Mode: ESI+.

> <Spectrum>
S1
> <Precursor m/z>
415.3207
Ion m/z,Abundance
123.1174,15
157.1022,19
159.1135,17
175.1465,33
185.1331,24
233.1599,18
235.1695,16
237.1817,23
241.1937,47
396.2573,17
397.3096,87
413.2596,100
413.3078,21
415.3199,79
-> The ion is C27H43O3+. Some main peaks are unassigned, so the spectrum may be mixed. RT = 376 s

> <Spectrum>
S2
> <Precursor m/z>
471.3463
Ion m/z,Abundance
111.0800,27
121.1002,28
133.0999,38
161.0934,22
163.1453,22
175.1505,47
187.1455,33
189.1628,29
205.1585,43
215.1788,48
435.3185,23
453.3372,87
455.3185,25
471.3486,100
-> The ion is C30H47O4+. RT = 377 s

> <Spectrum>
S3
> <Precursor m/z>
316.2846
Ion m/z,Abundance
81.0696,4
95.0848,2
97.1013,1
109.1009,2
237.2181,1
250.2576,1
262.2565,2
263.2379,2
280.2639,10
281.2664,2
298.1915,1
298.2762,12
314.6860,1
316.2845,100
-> Best ion formula, uncertain: C18H38NO3+. Confidence 0.85. RT = 378 s.
Chance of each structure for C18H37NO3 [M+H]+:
- Prosopine, CC(O)CCCCCCCCCCC1CCC(O)C(CO)N1: 0.19
- CC1NC(CCCCCCCCCCC(O)CO)CCC1O: 0.04
- something else: 0.77
Peaks:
- m/z 81.0696 C6H9+
- m/z 95.0848 C7H11+
- m/z 97.1013 C7H13+
- m/z 109.1009 C8H13+
- m/z 280.2639 C18H34NO+ (loss of 2 H2O)
- m/z 316.2845 C18H38NO3+ precursor

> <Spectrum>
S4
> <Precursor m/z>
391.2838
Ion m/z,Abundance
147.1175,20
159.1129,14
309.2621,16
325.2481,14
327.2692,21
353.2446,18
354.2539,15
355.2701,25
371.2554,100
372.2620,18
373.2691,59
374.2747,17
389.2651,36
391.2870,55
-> No confident formula. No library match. RT = 378 s

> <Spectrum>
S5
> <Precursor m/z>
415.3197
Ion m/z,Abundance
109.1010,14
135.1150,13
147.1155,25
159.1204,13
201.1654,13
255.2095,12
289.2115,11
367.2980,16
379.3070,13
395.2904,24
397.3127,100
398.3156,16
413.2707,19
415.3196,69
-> The ion is C27H43O3+. RT = 378 s

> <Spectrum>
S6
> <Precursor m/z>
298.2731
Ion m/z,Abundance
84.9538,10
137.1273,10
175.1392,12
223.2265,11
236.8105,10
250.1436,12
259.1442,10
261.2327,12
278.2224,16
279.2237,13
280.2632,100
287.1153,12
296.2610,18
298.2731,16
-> Likely formula C18H35NO2 ([M+H]+, ion C18H36NO2+). RT = 379 s

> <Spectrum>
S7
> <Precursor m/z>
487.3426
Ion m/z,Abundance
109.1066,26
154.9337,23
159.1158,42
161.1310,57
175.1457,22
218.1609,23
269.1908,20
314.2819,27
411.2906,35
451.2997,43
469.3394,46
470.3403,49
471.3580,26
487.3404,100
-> The ion is C30H47O5+. A better scan would help confirm this. Some main peaks are unassigned, so the spectrum may be mixed. RT = 382 s

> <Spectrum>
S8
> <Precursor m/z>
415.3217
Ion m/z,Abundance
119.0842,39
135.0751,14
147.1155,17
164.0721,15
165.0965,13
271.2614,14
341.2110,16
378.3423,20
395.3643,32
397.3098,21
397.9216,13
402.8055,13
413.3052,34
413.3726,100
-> The ion is C27H43O3+. A better scan would help confirm this. Some main peaks are unassigned, so the spectrum may be mixed. RT = 382 s

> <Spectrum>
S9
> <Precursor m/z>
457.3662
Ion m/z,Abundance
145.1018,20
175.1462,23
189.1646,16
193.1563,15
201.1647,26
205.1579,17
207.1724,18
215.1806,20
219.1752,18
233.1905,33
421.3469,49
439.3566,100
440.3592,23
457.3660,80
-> The ion is C30H49O3+. A better scan would help confirm this. Confidence 0.98. RT = 382 s.
Peaks:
- m/z 145.1018 C11H13+
- m/z 205.1579 C14H21O+
- m/z 233.1905 C16H25O+
- m/z 421.3469 C30H45O+ (loss of 2 H2O)
- m/z 439.3566 C30H47O2+ (loss of H2O)
- m/z 457.3660 C30H49O3+ precursor

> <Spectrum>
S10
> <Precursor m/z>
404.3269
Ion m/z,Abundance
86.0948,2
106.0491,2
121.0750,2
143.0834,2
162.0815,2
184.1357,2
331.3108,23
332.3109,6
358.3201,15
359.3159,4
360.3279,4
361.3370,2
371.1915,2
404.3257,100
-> Neutral losses: CH2O2 to 358.3201. Fragments with one fitting formula: 121.0750 C7H9N2+, 106.0491 C3H8NO3+. Ranked ion formulas (unconfirmed): C24H42N3O2+ (score 0.28, explains 38%). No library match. RT = 382 s

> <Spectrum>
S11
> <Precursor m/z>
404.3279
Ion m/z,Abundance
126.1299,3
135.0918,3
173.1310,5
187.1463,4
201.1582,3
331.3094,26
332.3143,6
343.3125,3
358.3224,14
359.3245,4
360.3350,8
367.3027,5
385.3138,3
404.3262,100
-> Neutral losses: CH2O2 to 358.3224. Ranked ion formulas (unconfirmed): C24H42N3O2+ (score 0.21, explains 48%). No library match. RT = 384 s

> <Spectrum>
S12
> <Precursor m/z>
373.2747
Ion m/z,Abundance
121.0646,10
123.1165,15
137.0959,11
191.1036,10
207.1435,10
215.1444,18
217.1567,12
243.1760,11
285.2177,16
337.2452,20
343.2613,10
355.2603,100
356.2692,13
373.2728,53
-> The ion is C24H37O3+. A better scan would help confirm this. Confidence 0.96. RT = 384 s.
Peaks:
- m/z 121.0646 C8H9O+
- m/z 123.1165 C9H15+
- m/z 137.0959 C9H13O+
- m/z 343.2613 C23H35O2+ (loss of CH2O)
- m/z 355.2603 C24H35O2+ (loss of H2O)
- m/z 356.2692 C24H36O2+•
- m/z 373.2728 C24H37O3+ precursor

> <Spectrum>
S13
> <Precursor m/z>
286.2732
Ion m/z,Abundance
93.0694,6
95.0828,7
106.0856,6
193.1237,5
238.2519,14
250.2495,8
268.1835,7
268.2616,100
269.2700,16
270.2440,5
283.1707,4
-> Likely formula C17H35NO2 ([M+H]+, ion C17H36NO2+). A better scan would help confirm this. Confidence 0.91. RT = 387 s.
Peaks:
- m/z 93.0694 C7H9+ (loss of C10H27NO2)
- m/z 106.0856 C4H12NO2+ (loss of C13H24)
- m/z 238.2519 C16H32N+ (loss of CH4O2)
- m/z 268.2616 C17H34NO+ (loss of H2O)

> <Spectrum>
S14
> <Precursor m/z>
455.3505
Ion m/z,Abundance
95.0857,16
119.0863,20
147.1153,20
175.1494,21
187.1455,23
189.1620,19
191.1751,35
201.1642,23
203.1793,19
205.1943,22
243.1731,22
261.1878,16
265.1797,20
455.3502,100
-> Likely formula C30H46O3 ([M+H]+, ion C30H47O3+). RT = 387 s

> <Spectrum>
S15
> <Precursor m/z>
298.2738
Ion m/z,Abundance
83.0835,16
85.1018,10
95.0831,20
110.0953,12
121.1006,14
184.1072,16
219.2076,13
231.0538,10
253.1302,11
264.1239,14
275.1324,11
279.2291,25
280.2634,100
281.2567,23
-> The ion is C18H36NO2+. Some main peaks are unassigned, so the spectrum may be mixed. RT = 387 s

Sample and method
Organism or sample type: Mus musculus
Acquired on: maXis
Health: autism spectrum disorder model
Study: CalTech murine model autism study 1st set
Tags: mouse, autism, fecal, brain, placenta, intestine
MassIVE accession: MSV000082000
